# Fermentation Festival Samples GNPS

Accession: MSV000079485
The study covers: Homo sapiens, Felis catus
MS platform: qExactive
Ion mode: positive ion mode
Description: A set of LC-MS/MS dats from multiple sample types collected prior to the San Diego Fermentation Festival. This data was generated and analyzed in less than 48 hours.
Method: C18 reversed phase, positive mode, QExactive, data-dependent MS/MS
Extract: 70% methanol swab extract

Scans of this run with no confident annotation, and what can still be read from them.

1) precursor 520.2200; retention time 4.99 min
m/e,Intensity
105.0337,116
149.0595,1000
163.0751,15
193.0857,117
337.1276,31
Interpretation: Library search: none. No formula scored well.

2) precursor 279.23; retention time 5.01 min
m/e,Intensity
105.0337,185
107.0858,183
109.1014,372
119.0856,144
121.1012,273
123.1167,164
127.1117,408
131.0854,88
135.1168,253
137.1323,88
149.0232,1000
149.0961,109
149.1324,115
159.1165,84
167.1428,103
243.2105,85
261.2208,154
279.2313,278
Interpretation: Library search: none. No formula scored well. Small ions: 167.1428 C11H19O+, 149.1324 C11H17+, 149.0961 C10H13O+, 137.1323 C10H17+, 135.1168 C10H15+, 127.1117 C8H15O+, 123.1167 C9H15+, 121.1012 C9H13+, 119.0856 C9H11+.

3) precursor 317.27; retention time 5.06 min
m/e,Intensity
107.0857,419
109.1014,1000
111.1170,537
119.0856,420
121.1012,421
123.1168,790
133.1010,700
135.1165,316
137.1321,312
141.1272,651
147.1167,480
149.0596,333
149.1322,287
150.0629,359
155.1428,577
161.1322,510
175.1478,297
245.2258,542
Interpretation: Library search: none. No formula scored well. Small ions: 155.1428 C10H19O+, 141.1272 C9H17O+, 111.1170 C8H15+, 109.1014 C8H13+, 107.0857 C8H11+.

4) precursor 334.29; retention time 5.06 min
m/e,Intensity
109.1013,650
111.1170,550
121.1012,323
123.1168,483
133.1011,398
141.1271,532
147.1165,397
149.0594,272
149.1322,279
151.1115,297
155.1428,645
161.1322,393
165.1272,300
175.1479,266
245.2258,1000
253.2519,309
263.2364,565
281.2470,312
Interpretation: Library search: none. No formula scored well. Small ions: 133.1011 C10H13+, 123.1168 C9H15+, 121.1012 C9H13+, 111.1170 C8H15+, 109.1013 C8H13+.

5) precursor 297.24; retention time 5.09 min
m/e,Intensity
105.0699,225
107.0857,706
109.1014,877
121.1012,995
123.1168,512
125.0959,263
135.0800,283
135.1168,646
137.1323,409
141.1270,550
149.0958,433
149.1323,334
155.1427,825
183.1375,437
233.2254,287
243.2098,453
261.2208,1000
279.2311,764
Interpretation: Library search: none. No formula scored well.

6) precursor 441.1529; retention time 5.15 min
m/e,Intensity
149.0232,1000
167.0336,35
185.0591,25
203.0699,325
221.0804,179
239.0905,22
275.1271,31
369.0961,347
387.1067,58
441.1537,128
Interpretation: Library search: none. No formula scored well.

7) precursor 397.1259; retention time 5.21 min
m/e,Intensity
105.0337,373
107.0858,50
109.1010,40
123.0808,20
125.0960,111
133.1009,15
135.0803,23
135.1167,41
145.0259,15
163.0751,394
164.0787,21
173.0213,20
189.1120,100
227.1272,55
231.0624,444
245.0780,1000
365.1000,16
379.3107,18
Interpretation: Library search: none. No formula scored well. Small ions: 125.0960 C8H13O+.

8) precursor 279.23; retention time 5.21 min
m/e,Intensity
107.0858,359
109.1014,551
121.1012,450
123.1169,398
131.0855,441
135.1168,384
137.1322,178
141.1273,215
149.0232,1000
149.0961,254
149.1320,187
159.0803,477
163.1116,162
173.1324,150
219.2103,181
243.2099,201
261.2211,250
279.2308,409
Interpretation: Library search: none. No formula scored well. Small ions: 163.1116 C11H15O+, 149.1320 C11H17+, 149.0961 C10H13O+, 141.1273 C9H17O+, 137.1322 C10H17+, 135.1168 C10H15+, 123.1169 C9H15+, 121.1012 C9H13+.

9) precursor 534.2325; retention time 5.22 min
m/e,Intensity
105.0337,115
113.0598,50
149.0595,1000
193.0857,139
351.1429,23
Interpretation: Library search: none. No formula scored well.

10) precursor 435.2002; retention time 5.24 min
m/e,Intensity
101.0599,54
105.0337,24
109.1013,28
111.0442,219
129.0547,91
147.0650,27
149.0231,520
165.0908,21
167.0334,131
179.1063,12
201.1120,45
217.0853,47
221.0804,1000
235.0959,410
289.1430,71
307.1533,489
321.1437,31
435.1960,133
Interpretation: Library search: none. No formula scored well. Small ions: 129.0547 C6H9O3+, 111.0442 C6H7O2+, 101.0599 C5H9O2+.

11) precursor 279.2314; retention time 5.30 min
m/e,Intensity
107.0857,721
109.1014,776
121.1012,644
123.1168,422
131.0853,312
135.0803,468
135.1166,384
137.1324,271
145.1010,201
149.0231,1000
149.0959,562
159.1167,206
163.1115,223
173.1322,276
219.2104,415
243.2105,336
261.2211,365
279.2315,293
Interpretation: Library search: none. No formula scored well. Small ions: 163.1115 C11H15O+, 149.0959 C10H13O+, 137.1324 C10H17+, 135.1166 C10H15+, 135.0803 C9H11O+, 123.1168 C9H15+, 121.1012 C9H13+, 109.1014 C8H13+, 107.0857 C8H11+.

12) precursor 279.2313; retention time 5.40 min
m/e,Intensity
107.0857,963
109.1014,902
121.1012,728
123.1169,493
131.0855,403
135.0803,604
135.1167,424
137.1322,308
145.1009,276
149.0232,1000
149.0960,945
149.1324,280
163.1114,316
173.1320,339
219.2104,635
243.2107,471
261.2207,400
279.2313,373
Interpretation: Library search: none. No formula scored well. Small ions: 163.1114 C11H15O+, 149.1324 C11H17+, 149.0960 C10H13O+, 137.1322 C10H17+, 135.1167 C10H15+, 135.0803 C9H11O+, 123.1169 C9H15+, 121.1012 C9H13+, 109.1014 C8H13+, 107.0857 C8H11+.

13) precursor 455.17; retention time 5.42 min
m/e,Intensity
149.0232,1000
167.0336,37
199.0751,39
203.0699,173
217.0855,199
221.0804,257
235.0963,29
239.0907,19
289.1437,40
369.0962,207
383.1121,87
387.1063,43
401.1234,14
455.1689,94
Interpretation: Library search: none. No formula scored well.

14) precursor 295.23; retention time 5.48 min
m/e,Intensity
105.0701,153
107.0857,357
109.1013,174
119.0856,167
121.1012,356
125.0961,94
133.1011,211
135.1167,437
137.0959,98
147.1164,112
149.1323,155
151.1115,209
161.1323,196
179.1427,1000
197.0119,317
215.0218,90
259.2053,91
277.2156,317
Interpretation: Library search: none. No formula scored well.

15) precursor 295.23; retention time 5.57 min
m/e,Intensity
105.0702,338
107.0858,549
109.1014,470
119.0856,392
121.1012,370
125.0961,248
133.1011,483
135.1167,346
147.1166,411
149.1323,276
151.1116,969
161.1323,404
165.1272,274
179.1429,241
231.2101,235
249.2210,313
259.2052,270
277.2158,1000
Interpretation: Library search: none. No formula scored well.

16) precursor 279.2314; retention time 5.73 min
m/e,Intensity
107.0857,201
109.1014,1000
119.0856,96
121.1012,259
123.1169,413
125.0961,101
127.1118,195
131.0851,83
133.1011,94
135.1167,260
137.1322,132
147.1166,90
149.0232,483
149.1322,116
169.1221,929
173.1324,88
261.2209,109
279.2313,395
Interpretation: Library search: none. No formula scored well. Small ions: 169.1221 C10H17O2+, 149.1322 C11H17+, 147.1166 C11H15+, 137.1322 C10H17+, 135.1167 C10H15+, 133.1011 C10H13+, 127.1118 C8H15O+, 125.0961 C8H13O+, 123.1169 C9H15+, 121.1012 C9H13+, 119.0856 C9H11+, 109.1014 C8H13+, 107.0857 C8H11+.

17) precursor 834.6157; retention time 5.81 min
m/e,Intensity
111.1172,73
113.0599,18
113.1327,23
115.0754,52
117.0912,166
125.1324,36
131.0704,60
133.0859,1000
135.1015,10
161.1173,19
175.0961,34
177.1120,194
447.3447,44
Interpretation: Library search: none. No formula scored well. Small ions: 133.0859 C6H13O3+, 131.0704 C6H11O3+, 117.0912 C6H13O2+, 115.0754 C6H11O2+, 111.1172 C8H15+. Possible markers: 133.0859 (polyethylene glycol unit).

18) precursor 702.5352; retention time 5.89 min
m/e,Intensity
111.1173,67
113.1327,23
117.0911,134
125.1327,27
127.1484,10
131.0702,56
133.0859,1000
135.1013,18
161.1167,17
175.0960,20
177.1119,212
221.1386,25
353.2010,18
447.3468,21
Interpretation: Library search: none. No formula scored well. Small ions: 133.0859 C6H13O3+, 131.0702 C6H11O3+, 117.0911 C6H13O2+, 111.1173 C8H15+. Possible markers: 133.0859 (polyethylene glycol unit).

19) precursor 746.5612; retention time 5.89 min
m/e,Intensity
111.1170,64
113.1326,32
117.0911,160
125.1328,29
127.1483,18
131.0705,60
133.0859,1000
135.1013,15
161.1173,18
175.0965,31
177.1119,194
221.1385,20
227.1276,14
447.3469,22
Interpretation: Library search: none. No formula scored well. Small ions: 133.0859 C6H13O3+, 131.0705 C6H11O3+, 117.0911 C6H13O2+, 111.1170 C8H15+. Possible markers: 133.0859 (polyethylene glycol unit).

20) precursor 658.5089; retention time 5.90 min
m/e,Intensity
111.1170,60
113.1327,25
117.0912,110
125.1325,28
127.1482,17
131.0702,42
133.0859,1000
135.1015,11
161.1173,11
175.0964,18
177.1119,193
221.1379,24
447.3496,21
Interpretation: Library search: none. No formula scored well. Small ions: 133.0859 C6H13O3+, 117.0912 C6H13O2+, 111.1170 C8H15+. Possible markers: 133.0859 (polyethylene glycol unit).

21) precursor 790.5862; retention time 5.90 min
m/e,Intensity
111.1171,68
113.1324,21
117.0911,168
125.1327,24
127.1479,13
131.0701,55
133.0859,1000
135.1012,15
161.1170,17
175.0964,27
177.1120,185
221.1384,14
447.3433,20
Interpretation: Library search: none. No formula scored well. Small ions: 133.0859 C6H13O3+, 131.0701 C6H11O3+, 117.0911 C6H13O2+, 111.1171 C8H15+. Possible markers: 133.0859 (polyethylene glycol unit).

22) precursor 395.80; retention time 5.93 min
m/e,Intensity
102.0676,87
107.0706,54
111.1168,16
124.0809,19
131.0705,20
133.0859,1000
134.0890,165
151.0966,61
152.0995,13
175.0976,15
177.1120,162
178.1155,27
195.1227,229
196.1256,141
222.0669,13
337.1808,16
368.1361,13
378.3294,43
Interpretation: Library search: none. No formula scored well. Small ions: 151.0966 C6H15O4+, 133.0859 C6H13O3+, 107.0706 C4H11O3+. Possible markers: 133.0859 (polyethylene glycol unit).

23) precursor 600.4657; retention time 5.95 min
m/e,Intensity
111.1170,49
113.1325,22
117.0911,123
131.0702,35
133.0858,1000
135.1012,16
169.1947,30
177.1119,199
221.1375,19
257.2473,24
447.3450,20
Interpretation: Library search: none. No formula scored well. Small ions: 133.0858 C6H13O3+, 117.0911 C6H13O2+. Possible markers: 133.0858 (polyethylene glycol unit).

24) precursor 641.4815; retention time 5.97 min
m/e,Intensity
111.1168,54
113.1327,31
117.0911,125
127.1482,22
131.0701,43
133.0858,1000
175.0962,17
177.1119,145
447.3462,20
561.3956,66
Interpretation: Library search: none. No formula scored well. Small ions: 133.0858 C6H13O3+, 117.0911 C6H13O2+, 111.1168 C8H15+. Possible markers: 133.0858 (polyethylene glycol unit).

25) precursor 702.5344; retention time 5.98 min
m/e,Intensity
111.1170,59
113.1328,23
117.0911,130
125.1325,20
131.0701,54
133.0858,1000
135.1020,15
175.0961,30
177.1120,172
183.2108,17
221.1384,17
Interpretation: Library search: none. No formula scored well. Small ions: 133.0858 C6H13O3+, 131.0701 C6H11O3+, 117.0911 C6H13O2+, 111.1170 C8H15+. Possible markers: 133.0858 (polyethylene glycol unit).
